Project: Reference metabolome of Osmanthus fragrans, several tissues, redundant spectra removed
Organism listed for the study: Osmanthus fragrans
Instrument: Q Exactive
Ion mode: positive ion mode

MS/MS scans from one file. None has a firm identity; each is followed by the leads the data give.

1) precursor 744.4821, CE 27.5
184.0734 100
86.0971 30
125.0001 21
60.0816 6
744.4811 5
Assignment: Likely the lipid PS 33:3 (C39H70NO10P, [M+H]+).

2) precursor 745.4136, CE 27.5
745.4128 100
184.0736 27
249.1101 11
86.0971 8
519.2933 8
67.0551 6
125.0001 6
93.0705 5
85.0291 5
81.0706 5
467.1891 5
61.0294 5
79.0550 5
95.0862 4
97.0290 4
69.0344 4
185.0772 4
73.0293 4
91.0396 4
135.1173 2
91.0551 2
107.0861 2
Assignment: Fragments with one fitting formula: 93.0705 C7H9+, 86.0971 C5H12N+, 85.0291 C4H5O2+. Formula: undetermined. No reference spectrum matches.

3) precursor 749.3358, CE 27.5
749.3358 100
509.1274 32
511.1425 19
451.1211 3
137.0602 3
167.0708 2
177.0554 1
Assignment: Best ion formula, uncertain: C36H54NaO15+.

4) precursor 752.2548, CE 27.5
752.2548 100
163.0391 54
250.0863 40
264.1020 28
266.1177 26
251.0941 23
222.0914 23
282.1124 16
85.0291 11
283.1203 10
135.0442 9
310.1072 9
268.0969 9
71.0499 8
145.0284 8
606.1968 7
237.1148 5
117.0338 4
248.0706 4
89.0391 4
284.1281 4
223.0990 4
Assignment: Losses from the precursor: C6H10O4 to 606.1968. Fragments with one fitting formula: 89.0391 C7H5+, 85.0291 C4H5O2+. Candidate ion formulas, none certain: C38H42NO15+, score 0.45. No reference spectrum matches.

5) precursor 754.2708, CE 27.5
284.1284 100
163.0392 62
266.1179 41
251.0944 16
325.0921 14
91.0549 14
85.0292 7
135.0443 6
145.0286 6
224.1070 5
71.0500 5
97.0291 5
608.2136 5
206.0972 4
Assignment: Best ion formula, uncertain: C38H44NO15+.

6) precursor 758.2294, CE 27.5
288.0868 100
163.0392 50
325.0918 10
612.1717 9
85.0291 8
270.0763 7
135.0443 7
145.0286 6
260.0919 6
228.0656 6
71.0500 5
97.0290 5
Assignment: C36H40NO17+; most likely C36H39NO17 as [M+H]+. No structure assigned.

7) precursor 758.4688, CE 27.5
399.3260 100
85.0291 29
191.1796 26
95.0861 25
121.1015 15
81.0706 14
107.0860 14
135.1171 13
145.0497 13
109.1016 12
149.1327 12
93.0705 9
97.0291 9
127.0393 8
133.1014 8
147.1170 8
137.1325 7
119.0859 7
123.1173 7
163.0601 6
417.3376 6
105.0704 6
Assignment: Best ion formula, uncertain: C39H68NO13+.

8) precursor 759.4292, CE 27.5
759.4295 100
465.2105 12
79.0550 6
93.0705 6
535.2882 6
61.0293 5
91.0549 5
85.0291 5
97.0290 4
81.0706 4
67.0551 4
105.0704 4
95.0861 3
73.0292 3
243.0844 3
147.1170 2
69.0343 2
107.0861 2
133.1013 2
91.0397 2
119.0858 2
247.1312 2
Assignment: C40H64NaO12+; most likely C40H64O12 as [M+Na]+. No structure assigned.

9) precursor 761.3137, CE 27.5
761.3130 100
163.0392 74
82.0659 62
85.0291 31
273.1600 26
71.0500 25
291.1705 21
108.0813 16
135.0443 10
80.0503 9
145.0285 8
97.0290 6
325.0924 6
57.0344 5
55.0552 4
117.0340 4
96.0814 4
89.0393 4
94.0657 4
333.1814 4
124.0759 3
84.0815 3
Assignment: Fragments with one fitting formula: 108.0813 C7H10N+, 85.0291 C4H5O2+, 82.0659 C5H8N+. Formula: undetermined. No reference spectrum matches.

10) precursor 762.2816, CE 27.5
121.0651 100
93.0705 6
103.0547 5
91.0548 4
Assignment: C33H48NO19+; most likely C33H44O19 as [M+NH4]+. No structure assigned.
Structure candidates for C33H44O19 [M+NH4]+, most likely first: COC(=O)C1=COC(OC2OC(CO)C(O)C(OC3OC(CO)C(O)C(O)C3O)C2O)C(=CCOC(C)=O)C1CC(=O)OCCc1ccc(O)cc1, p=27% | something else, p=73%

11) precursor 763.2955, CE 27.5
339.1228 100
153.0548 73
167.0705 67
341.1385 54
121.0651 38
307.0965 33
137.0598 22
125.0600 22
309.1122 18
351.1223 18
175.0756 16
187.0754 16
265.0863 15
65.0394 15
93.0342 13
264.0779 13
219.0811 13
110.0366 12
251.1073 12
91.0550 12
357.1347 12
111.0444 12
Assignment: Fragments with one fitting formula: 153.0548 C8H9O3+, 125.0600 C7H9O2+, 121.0651 C8H9O+. Formula: undetermined. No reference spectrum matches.

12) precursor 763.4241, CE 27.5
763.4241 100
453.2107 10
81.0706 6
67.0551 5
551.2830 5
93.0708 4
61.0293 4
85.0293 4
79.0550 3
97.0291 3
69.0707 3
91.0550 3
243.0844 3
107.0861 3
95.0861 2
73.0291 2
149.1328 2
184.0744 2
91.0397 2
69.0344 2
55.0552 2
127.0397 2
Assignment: Fragments with one fitting formula: 97.0291 C5H5O2+, 81.0706 C6H9+, 79.0550 C6H7+. Formula: undetermined. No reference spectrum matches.

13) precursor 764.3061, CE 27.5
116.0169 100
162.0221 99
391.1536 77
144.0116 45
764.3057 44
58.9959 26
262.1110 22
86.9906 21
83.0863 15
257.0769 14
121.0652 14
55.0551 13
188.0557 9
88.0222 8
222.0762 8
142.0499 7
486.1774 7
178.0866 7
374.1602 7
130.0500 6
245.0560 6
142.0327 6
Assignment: Best ion formula, uncertain: C36H50N3O13S+. Class: Carboxylic acids and derivatives.

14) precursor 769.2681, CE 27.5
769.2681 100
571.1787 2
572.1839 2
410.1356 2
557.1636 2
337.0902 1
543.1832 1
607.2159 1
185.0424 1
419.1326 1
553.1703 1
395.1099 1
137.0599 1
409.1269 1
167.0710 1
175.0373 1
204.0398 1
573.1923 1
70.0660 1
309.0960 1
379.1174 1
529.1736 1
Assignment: Losses from the precursor: C6H10O5 to 607.2159. Fragments with one fitting formula: 167.0710 C9H11O3+. Formula: undetermined. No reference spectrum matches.

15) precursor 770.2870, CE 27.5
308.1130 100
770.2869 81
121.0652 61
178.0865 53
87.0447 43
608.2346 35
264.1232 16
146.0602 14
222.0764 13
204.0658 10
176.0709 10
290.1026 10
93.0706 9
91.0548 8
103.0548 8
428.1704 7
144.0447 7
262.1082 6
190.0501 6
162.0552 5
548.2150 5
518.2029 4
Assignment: Losses from the precursor: C6H10O5 to 608.2346. Fragment formulas: 308.1130 C15H18NO6+, 178.0865 C10H12NO2+, 121.0652 C8H9O+. Best ion formula, uncertain: C35H48NO18+.
